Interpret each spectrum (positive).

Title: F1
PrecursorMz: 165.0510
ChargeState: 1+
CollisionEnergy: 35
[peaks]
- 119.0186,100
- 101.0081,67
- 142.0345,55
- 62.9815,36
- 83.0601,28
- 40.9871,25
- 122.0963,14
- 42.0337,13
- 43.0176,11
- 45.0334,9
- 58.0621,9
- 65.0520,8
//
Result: Reads as magnesium adduct ion (MgC6H9N2O2+). It comes off at 726 s.

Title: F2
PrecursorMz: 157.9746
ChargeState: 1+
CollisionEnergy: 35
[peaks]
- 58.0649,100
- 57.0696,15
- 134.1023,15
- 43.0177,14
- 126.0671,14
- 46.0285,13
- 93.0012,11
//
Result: No formula scored well. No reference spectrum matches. The spectrum may be mixed. It comes off at 728 s.

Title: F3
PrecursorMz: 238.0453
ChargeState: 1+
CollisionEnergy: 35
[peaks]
- 195.0026,100 C3H9NaO6P+ (loss of C2H5N)
- 238.0448,12 C5H14NNaO6P+ (precursor)
- 176.9920,11 C3H7NaO5P+ (loss of C2H7NO)
- 111.9841,6
- 158.9548,6
- 155.9739,5
- 70.9577,5
- 132.9581,5
- 73.0287,5 C3H5O2+
- 113.0928,4
//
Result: [M+Na]+ of C5H14NO6P; best candidate, uncertain: glycerol-3-phosphoethanolamine, NCCOP(=O)(O)OCC(O)CO. It comes off at 726 s.
Structure candidates for C5H14NO6P [M+Na]+, most likely first: 0.59 glycerol-3-phosphoethanolamine, NCCOP(=O)(O)OCC(O)CO; 0.41 something else

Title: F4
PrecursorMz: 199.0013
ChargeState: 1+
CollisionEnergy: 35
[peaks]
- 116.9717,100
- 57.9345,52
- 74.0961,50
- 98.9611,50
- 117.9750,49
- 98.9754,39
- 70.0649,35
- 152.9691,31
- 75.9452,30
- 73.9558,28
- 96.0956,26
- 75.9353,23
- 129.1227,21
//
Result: Likely inorganic or metal-containing ion. It comes off at 728 s.

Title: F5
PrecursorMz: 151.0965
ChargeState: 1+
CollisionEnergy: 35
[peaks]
- 45.0333,100 C2H5O+
- 89.0595,9 C4H9O2+ (loss of C2H6O2)
- 42.0337,5
//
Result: [M+H]+ of C6H14O4; best candidate, uncertain: Triethylene glycol, OCCOCCOCCO. It comes off at 729 s.
Structure candidates for C6H14O4 [M+H]+, most likely first: 0.56 Triethylene glycol, OCCOCCOCCO; 0.44 something else

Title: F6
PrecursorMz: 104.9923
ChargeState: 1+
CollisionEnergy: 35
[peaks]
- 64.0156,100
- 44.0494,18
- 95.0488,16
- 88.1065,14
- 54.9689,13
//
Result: No formula scored well. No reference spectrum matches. It comes off at 728 s.

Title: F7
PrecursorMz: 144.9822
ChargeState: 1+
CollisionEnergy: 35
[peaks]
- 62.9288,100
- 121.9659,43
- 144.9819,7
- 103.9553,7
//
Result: Likely inorganic or metal-containing ion. It comes off at 729 s.

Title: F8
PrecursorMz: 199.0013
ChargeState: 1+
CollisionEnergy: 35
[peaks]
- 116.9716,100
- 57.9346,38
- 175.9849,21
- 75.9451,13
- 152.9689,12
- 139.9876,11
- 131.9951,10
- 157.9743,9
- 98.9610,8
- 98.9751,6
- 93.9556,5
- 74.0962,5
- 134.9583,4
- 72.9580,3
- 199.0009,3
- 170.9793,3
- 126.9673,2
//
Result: Likely inorganic or metal-containing ion. It comes off at 726 s.

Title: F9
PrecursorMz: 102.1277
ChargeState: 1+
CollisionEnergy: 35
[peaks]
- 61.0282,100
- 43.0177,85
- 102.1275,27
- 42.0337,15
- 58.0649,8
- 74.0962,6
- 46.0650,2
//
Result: The ion is C6H16N+. Much of the strong signal is not assigned to this ion. It comes off at 728 s.

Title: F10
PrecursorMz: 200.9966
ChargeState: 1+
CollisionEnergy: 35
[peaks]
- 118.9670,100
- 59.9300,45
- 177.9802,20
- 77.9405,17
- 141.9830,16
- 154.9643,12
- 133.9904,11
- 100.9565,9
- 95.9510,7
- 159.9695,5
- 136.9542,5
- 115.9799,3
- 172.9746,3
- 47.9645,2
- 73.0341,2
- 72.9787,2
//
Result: Likely inorganic or metal-containing ion. It comes off at 727 s.

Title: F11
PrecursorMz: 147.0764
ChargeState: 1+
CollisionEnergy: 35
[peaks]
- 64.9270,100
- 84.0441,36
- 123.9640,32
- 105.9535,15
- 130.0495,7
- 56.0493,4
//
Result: The ion is C5H11N2O3+. Much of the strong signal is not assigned to this ion. The spectrum may be mixed. It comes off at 729 s.

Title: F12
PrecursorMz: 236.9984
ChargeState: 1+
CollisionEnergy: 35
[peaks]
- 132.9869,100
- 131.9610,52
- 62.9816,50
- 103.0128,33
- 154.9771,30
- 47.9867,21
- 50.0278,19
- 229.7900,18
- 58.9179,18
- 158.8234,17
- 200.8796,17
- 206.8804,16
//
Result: Likely inorganic or metal-containing ion. It comes off at 729 s.

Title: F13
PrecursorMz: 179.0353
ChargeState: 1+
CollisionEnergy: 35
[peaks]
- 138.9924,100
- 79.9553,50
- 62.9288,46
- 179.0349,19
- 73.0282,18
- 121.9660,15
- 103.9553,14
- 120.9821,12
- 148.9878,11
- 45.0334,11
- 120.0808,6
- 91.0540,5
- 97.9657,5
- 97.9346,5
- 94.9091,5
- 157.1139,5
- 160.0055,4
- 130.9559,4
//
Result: Low-mass fragments fit 91.0540 C7H7+, 73.0282 C3H5O2+, 45.0334 C2H5O+. No formula scored well. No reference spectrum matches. It comes off at 727 s.

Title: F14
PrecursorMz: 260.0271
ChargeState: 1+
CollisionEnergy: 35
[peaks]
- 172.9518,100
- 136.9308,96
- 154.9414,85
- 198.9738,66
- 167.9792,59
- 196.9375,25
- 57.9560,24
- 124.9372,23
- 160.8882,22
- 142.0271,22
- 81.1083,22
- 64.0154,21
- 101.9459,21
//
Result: Likely inorganic or metal-containing ion. It comes off at 726 s.

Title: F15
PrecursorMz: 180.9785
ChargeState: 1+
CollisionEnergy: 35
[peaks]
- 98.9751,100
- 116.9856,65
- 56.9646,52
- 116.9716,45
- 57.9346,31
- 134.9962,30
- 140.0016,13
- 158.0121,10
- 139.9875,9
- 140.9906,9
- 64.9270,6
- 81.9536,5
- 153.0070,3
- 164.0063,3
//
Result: Likely inorganic or metal-containing ion. The spectrum may be mixed. It comes off at 729 s.

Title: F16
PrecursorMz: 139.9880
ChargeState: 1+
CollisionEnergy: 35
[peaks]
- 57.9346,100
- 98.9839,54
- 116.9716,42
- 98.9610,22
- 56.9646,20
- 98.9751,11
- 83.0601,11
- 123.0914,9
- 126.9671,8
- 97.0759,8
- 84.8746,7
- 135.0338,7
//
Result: Likely inorganic or metal-containing ion. The spectrum may be mixed. It comes off at 727 s.

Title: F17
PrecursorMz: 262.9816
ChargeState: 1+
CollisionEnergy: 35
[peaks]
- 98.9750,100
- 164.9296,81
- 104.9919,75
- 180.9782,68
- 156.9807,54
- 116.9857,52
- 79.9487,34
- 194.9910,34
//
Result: Likely inorganic or metal-containing ion. It comes off at 727 s.

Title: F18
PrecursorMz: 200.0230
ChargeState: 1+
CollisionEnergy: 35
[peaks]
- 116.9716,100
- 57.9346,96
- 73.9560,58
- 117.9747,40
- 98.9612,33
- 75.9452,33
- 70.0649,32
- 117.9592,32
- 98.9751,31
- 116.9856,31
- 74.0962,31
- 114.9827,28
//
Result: Likely inorganic or metal-containing ion. It comes off at 728 s.

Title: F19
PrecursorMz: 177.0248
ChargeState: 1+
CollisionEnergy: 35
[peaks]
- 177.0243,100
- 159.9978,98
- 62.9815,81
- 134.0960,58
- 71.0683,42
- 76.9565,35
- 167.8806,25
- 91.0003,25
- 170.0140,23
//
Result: Losses from the precursor: NH3 to 159.9978. No formula scored well. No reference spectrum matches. It comes off at 727 s.

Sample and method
Organism or sample type: Homo sapiens
Instrument: Thermo Orbitrap Fusion Lumos Tribrid
Study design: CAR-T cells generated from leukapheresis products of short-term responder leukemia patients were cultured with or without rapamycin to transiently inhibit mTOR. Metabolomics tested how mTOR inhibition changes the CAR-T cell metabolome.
Material: CAR-T cells
Treatment: rapamycin (mTOR inhibitor)
Method: HILIC positive mode
Health: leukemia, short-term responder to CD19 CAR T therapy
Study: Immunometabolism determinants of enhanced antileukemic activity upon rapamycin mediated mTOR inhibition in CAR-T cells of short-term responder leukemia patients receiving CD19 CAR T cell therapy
